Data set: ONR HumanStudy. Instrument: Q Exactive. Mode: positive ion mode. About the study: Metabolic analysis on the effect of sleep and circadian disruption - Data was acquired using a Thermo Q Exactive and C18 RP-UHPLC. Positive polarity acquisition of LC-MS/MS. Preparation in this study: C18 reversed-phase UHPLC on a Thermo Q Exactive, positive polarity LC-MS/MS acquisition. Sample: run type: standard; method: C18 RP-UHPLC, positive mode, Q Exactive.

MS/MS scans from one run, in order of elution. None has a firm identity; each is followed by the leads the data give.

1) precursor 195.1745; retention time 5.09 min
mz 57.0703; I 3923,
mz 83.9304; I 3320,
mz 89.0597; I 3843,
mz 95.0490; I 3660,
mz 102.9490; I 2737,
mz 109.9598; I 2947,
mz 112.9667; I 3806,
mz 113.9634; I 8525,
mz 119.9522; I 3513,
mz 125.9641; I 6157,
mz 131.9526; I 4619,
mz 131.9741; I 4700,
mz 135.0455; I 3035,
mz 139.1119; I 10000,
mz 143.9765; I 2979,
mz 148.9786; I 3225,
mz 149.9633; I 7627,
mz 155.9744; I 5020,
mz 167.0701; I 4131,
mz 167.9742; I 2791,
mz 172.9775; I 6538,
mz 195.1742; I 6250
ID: Precursor loses C4H8 to 139.1119.

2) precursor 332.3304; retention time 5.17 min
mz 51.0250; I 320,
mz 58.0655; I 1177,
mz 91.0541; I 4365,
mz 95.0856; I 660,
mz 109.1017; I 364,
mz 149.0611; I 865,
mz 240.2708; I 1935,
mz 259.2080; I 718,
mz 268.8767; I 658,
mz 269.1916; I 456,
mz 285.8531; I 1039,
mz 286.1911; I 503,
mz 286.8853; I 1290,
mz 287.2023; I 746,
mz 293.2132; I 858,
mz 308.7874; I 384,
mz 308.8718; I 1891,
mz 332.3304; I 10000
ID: Composition C23H42N+; not identified further. This scan alone may not settle the call.

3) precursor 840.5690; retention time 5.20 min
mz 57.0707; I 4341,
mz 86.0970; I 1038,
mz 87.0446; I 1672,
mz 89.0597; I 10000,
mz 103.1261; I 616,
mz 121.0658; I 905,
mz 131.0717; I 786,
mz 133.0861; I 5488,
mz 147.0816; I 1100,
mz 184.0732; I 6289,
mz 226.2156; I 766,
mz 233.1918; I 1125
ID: No confident match or formula.

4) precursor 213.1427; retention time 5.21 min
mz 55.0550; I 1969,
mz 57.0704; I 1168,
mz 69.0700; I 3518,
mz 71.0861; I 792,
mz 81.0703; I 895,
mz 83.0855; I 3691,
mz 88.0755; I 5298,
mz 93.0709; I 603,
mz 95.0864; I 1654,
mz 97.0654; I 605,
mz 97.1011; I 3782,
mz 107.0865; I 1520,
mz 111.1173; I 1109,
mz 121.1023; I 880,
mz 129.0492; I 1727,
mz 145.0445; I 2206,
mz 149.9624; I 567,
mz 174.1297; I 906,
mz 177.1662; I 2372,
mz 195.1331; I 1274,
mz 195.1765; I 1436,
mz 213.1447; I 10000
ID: Precursor loses H2O to 195.1331, HCl to 177.1662.

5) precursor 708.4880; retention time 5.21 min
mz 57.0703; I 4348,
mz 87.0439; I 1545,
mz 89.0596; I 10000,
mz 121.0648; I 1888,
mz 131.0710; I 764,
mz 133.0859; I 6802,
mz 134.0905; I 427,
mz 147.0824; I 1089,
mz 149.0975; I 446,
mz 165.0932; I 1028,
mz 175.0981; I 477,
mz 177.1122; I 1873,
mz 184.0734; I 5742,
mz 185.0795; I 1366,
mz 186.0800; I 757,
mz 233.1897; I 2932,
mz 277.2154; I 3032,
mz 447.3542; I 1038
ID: Unassigned.

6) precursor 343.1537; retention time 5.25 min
mz 67.0550; I 465; assignment C5H7+,
mz 81.0698; I 1013; assignment C6H9+,
mz 95.0159; I 941,
mz 95.0855; I 789; assignment C7H11+,
mz 97.1020; I 404; assignment C7H13+,
mz 105.0333; I 6348; assignment C7H5O+,
mz 106.0380; I 532,
mz 163.0751; I 10000; assignment C10H11O2+,
mz 164.0809; I 1434,
mz 184.0733; I 855
ID: [M+H]+ of C20H22O5; best candidate, uncertain: Di(propylene glycol) dibenzoate, CC(COCC(C)OC(=O)c1ccccc1)OC(=O)c1ccccc1. (p = 0.59).
Ranked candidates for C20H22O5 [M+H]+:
  Di(propylene glycol) dibenzoate, CC(COCC(C)OC(=O)c1ccccc1)OC(=O)c1ccccc1 0.59
  2-(2-benzoyloxypropoxy)propyl benzoate, CC(COC(=O)c1ccccc1)OCC(C)OC(=O)c1ccccc1 0.11
  3-(3-benzoyloxypropoxy)propyl benzoate, O=C(OCCCOCCCOC(=O)c1ccccc1)c1ccccc1 0.10
  2-(1-benzoyloxypropan-2-yloxy)propyl benzoate, CC(COC(=O)c1ccccc1)OC(C)COC(=O)c1ccccc1 0.09
  other 0.11

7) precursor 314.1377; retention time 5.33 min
mz 91.0541; I 1630; assignment C7H7+ benzyl/tropylium,
mz 149.0233; I 612; assignment C8H5O3+,
mz 268.0960; I 10000; assignment C16H14NO3+ (C2H6O lost),
mz 269.0993; I 2106,
mz 286.1064; I 5566; assignment C16H16NO4+ (C2H4 lost),
mz 287.1095; I 1219
ID: Likely Coumarin 314, CCOC(=O)c1cc2cc3c4c(c2oc1=O)CCCN4CCC3 (C18H19NO4, [M+H]+). (p = 0.88).
Ranked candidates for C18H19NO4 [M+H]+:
  Coumarin 314, CCOC(=O)c1cc2cc3c4c(c2oc1=O)CCCN4CCC3 0.88
  other 0.12

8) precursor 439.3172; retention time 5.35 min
mz 57.0341; I 424; assignment C3H5O+,
mz 57.0703; I 1769; assignment C4H9+,
mz 71.0858; I 1837; assignment C5H11+,
mz 75.0442; I 3823; assignment C3H7O2+,
mz 85.1012; I 1270; assignment C6H13+,
mz 112.9997; I 10000; assignment CH6O4P+,
mz 189.0080; I 1006,
mz 203.0239; I 884,
mz 311.1511; I 1626
ID: [M+H]+ of C22H47O6P; a weak lead is mLPA(O-18:0), CCCCCCCCCCCCCCCCCCOCC(O)COP(=O)(O)OC or something close to it. (p = 0.67).
Ranked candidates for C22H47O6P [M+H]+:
  mLPA(O-18:0), CCCCCCCCCCCCCCCCCCOCC(O)COP(=O)(O)OC 0.67
  other 0.33

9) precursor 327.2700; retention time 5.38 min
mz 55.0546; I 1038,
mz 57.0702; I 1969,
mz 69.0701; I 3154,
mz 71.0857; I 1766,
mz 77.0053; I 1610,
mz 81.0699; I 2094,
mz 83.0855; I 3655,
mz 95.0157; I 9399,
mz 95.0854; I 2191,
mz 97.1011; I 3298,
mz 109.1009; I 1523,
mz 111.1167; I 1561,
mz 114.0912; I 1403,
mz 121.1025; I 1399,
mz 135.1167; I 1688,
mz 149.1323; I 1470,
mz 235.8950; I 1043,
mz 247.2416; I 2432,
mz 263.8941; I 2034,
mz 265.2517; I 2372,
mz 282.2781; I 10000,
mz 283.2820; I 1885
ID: Unknown.

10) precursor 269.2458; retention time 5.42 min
mz 55.0550; I 1767; assignment C4H7+,
mz 57.0343; I 2151; assignment C3H5O+,
mz 57.0703; I 5057; assignment C4H9+,
mz 67.0551; I 2630; assignment C5H7+,
mz 69.0701; I 5176; assignment C5H9+,
mz 71.0858; I 2642; assignment C5H11+,
mz 73.0292; I 2083; assignment C3H5O2+,
mz 81.0699; I 5840; assignment C6H9+,
mz 83.0863; I 3940; assignment C6H11+,
mz 85.0656; I 2021; assignment C5H9O+,
mz 95.0853; I 6186; assignment C7H11+,
mz 97.1011; I 4148; assignment C7H13+,
mz 109.1011; I 4488; assignment C8H13+,
mz 111.1179; I 1842,
mz 121.1026; I 3269,
mz 123.1181; I 2607,
mz 135.1184; I 1685,
mz 159.1189; I 2230,
mz 213.1309; I 1907,
mz 227.1461; I 2716,
mz 228.2347; I 1793,
mz 269.2465; I 10000; assignment precursor
ID: Composition C17H33O2+; not identified further. This scan alone may not settle the call. (p = 0.97)

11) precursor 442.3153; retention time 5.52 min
mz 57.0703; I 2517; assignment C4H9+,
mz 71.0857; I 4739; assignment C5H11+,
mz 73.0285; I 8896; assignment C3H5O2+,
mz 85.1011; I 3105; assignment C6H13+,
mz 89.0597; I 3828,
mz 90.9773; I 1569,
mz 93.0705; I 471; assignment C7H9+,
mz 121.0647; I 4902; assignment C8H9O+,
mz 122.0693; I 436,
mz 133.0858; I 2002,
mz 147.0816; I 495,
mz 165.0908; I 3843; assignment C10H13O2+,
mz 205.1102; I 440,
mz 271.1531; I 10000; assignment C14H23O5+,
mz 272.1612; I 1422,
mz 291.2348; I 803,
mz 299.1512; I 488,
mz 327.2327; I 1220; assignment C22H31O2+,
mz 328.2358; I 1427,
mz 373.2385; I 1354,
mz 374.2426; I 1481
ID: Ion C24H44NO6+, likely [M+NH4]+ of C24H40O6; structure open. (p = 0.88)

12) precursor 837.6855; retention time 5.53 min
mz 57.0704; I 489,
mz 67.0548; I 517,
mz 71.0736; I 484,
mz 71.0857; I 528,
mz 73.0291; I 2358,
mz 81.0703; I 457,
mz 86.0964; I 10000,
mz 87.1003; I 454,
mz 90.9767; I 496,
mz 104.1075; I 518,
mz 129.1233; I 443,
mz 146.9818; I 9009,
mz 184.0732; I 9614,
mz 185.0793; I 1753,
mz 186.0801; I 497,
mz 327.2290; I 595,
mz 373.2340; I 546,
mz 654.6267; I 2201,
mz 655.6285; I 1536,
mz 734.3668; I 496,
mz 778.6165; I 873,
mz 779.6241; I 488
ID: No confident match or formula.

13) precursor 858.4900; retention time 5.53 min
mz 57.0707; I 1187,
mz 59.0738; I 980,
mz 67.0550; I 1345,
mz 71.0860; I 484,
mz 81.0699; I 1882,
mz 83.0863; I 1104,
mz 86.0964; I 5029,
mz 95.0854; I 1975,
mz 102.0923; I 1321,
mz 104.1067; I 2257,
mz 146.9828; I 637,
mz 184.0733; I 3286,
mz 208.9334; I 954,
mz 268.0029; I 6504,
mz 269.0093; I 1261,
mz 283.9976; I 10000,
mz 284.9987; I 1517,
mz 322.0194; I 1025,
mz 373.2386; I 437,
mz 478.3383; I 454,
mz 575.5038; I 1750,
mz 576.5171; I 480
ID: Not annotated.

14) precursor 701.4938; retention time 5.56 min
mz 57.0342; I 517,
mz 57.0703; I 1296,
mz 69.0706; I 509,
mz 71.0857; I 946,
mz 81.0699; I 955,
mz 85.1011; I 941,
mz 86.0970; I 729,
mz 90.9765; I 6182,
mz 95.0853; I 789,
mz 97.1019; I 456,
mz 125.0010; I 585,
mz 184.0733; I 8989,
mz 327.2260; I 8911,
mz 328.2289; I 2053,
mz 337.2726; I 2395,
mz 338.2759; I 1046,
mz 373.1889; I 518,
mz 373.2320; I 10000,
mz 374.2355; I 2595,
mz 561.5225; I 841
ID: Unassigned.

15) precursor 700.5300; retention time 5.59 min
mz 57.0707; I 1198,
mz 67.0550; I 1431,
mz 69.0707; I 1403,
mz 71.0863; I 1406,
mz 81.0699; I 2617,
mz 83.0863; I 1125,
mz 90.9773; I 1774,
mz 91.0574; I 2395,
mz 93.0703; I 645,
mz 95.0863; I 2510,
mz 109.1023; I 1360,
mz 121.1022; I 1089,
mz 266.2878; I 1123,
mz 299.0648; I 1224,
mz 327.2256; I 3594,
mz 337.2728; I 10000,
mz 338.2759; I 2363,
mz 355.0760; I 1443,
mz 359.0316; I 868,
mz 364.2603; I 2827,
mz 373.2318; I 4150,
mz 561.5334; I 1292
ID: Unassigned.

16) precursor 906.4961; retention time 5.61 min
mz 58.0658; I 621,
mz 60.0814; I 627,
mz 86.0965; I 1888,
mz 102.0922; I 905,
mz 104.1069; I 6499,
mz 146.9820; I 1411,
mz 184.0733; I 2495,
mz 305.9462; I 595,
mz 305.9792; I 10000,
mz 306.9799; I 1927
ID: Not annotated.

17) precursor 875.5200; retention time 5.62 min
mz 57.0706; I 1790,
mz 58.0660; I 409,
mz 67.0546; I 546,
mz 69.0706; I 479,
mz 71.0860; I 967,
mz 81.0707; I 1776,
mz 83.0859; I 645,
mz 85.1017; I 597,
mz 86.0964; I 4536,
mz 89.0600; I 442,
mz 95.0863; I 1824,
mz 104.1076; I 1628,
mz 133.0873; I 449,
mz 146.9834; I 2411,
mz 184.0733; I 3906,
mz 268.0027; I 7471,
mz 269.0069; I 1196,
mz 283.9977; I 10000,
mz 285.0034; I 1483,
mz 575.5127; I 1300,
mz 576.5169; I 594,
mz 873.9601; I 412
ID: Not annotated.

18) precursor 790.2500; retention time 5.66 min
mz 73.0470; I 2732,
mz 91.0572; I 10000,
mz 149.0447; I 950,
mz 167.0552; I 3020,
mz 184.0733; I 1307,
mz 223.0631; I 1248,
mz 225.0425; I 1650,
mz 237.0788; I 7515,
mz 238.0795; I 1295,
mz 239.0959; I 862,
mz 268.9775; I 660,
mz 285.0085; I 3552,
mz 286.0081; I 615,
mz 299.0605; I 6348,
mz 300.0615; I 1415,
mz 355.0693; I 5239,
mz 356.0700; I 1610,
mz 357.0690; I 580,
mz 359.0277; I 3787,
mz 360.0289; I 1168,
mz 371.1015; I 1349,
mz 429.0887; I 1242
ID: Likely siloxane background ion. (p = 0.95)

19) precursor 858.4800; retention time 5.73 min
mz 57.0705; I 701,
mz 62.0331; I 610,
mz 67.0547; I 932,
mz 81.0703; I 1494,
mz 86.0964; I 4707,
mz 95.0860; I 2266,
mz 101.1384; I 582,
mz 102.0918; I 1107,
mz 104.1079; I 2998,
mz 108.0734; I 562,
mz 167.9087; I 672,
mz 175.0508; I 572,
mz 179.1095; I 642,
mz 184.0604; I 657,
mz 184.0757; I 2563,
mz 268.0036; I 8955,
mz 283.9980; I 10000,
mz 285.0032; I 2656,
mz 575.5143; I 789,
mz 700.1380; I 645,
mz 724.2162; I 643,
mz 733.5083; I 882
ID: Not annotated.

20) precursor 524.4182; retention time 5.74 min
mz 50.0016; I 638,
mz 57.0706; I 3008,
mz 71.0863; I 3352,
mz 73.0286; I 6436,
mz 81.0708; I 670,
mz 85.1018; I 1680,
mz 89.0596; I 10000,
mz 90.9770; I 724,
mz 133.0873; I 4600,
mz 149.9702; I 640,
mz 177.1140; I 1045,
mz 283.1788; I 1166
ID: Unknown.

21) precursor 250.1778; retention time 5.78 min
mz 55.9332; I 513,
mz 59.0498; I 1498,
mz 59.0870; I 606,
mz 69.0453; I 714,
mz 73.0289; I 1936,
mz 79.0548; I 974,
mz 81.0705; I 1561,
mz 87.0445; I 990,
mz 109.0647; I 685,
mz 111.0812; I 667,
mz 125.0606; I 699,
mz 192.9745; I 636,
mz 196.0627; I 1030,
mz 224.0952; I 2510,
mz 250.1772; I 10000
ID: Unassigned.

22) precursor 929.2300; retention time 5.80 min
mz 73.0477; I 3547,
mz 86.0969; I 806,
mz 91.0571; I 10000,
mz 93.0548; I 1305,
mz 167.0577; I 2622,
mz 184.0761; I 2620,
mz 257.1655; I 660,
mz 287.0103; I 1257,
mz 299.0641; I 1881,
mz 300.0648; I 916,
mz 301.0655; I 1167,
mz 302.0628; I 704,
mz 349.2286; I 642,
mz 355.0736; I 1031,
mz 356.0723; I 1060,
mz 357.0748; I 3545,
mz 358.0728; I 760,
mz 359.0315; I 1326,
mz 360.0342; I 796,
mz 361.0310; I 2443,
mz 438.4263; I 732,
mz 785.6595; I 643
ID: Not annotated.
